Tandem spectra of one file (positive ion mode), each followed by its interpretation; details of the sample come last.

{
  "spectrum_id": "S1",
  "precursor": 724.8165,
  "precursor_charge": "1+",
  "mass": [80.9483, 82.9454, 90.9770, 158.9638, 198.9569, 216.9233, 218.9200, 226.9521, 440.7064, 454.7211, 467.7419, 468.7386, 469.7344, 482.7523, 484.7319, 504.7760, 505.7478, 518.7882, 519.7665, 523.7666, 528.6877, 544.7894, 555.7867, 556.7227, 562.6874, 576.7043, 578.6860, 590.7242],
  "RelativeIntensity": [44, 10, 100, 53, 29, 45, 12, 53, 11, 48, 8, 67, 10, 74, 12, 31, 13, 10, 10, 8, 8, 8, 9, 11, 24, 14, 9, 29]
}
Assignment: No formula scored well. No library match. It comes off at 4401 s.

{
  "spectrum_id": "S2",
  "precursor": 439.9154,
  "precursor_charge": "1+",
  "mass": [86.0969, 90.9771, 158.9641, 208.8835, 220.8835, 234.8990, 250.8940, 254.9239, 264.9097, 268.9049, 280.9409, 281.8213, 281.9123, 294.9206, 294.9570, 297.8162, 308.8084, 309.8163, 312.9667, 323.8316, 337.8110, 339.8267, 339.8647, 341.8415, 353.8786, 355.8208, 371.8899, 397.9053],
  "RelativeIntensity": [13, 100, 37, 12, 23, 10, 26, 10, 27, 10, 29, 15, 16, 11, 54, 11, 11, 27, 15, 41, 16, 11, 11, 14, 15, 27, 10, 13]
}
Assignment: Likely inorganic or metal-containing ion. It comes off at 4401 s.

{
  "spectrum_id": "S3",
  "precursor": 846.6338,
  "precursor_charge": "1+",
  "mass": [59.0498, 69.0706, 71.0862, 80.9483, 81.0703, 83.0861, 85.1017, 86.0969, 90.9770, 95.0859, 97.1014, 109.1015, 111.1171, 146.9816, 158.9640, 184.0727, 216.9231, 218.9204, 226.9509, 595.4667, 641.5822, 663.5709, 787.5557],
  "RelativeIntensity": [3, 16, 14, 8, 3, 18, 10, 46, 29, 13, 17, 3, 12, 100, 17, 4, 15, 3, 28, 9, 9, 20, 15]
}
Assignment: Tentative composition C48H90NNaO7P+. This spectrum alone may not be enough to confirm it. It comes off at 4400 s.
Fragment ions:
- 69.0706 = C5H9+
- 71.0862 = C5H11+
- 83.0861 = C6H11+
- 85.1017 = C6H13+
- 86.0969 = C5H12N+
- 95.0859 = C7H11+
- 97.1014 = C7H13+
- 111.1171 = C8H15+
- 146.9816 = C2H5NaO4P+

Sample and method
Organism or sample type: Bathymodiolus childressi
Instrument: Q Exactive
Preparation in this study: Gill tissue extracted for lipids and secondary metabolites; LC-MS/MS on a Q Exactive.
Sample metadata: material: gill tissue
Study: Bathymodiolus comp
Repository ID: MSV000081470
